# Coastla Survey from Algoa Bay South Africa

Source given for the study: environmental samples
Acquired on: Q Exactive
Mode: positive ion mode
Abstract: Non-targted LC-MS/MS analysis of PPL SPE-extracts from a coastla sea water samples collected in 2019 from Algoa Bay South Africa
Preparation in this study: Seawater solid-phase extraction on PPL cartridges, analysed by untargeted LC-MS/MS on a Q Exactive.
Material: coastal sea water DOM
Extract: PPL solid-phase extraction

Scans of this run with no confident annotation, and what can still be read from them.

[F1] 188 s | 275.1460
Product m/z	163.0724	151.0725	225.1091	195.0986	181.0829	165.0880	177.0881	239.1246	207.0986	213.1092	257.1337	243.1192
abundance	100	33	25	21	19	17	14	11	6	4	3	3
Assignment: [M+Na]+ of C11H24O6, probably 2,5,8,11,14-Pentaoxahexadecan-16-ol, COCCOCCOCCOCCOCCO. Likely class: Organooxygen compounds. This ion alone may not settle the call. (p = 0.71).
Assigned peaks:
- 213.1092 C9H18NaO4+ (C2H6O2 lost)

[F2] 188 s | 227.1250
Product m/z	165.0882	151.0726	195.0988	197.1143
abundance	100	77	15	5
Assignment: Best ion formula, uncertain: C8H15N6O2+. This ion alone may not settle the call. (p = 0.66).
Assigned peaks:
- 165.0882 C6H9N6+ (C2H6O2 lost)
- 195.0988 C7H11N6O+ (CH4O lost)
- 197.1143 C7H13N6O+ (CH2O lost)

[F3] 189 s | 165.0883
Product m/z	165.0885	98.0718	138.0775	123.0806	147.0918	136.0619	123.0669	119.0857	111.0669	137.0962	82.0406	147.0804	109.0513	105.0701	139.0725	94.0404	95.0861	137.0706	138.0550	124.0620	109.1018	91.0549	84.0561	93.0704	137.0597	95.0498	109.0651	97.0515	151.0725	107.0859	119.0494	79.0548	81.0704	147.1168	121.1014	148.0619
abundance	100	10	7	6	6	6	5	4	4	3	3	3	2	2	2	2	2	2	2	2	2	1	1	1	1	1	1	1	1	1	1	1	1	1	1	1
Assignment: Best ion formula, uncertain: C6H9N6+. (p = 0.67).
Assigned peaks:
- 82.0406 C3H4N3+ (C3H5N3 lost)
- 84.0561 C3H6N3+ (C3H3N3 lost)
- 94.0404 C4H4N3+ (C2H5N3 lost)
- 98.0718 C4H8N3+ (C2HN3 lost)
- 109.0513 C4H5N4+ (C2H4N2 lost)
- 111.0669 C4H7N4+ (C2H2N2 lost)
- 123.0669 C5H7N4+ (CH2N2 lost)
- 136.0619 C5H6N5+ (CH3N lost)
- 137.0706 C5H7N5+•
- 138.0775 C5H8N5+ (HCN lost)
- 148.0619 C6H6N5+ (NH3 lost)
- 165.0885 C6H9N6+ precursor

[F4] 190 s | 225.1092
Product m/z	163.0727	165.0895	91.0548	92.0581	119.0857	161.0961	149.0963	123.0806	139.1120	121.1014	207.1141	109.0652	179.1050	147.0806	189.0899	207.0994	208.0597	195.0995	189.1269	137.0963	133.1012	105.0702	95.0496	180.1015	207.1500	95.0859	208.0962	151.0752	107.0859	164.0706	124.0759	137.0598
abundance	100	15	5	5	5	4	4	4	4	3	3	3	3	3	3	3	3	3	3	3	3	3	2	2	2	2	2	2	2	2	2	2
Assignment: Best ion formula, uncertain: C10H18NaO4+. The call may need more than this one scan. (p = 0.74).
Assigned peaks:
- 91.0548 C7H7+ (C3H11NaO4 lost)
- 119.0857 C9H11+ (CH7NaO4 lost)
- 149.0963 C10H13O+ (H5NaO3 lost)
- 163.0727 C8H12NaO2+ (C2H6O2 lost)
- 165.0895 C8H14NaO2+ (C2H4O2 lost)

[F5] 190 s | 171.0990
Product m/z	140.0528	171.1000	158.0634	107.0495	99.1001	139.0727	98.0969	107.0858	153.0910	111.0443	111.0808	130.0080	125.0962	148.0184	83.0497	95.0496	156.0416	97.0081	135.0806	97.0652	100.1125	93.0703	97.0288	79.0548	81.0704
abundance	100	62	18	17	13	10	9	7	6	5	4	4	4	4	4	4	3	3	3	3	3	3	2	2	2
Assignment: Best ion formula, uncertain: C5H11N6O+. The call may need more than this one scan. Some main peaks are unassigned, so the spectrum may be mixed.

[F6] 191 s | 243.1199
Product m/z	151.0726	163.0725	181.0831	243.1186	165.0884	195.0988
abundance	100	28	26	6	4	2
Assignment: Best ion formula, uncertain: C8H15N6O3+. (p = 0.61).
Assigned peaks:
- 163.0725 C6H7N6+ (C2H8O3 lost)
- 181.0831 C6H9N6O+ (C2H6O2 lost)
- 243.1186 C8H15N6O3+ precursor

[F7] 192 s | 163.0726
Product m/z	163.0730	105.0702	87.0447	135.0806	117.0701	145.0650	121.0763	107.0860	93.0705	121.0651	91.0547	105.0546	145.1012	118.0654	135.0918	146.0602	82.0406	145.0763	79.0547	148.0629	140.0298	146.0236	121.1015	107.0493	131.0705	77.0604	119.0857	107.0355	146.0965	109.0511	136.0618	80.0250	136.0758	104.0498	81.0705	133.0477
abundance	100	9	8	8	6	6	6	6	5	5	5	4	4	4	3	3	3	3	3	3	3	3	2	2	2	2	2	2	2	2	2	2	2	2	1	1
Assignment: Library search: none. Formula: undetermined. Mass differences fit HCN to 136.0618. Fragments with one fitting formula: 136.0618 C5H6N5+, 121.0763 C7H9N2+, 121.0651 C8H9O+, 118.0654 C8H8N+, 109.0511 C4H5N4+, 107.0860 C8H11+, 107.0493 C7H7O+, 107.0355 C4H3N4+, 105.0546 C4H9O3+, 104.0498 C7H6N+, 91.0547 C7H7+, 79.0547 C6H7+. Often a marker: 136.0618 (protonated adenine), 91.0547 (benzyl or tropylium); isomers are possible.

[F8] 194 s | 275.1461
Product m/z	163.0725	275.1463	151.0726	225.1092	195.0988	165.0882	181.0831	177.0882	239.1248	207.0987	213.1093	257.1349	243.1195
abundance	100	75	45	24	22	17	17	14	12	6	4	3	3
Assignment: [M+Na]+ of C11H24O6, probably 2,5,8,11,14-Pentaoxahexadecan-16-ol, COCCOCCOCCOCCOCCO. Likely class: Organooxygen compounds. This ion alone may not settle the call. (p = 0.78).
Assigned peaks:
- 213.1093 C9H18NaO4+ (C2H6O2 lost)
- 275.1463 C11H24NaO6+ precursor
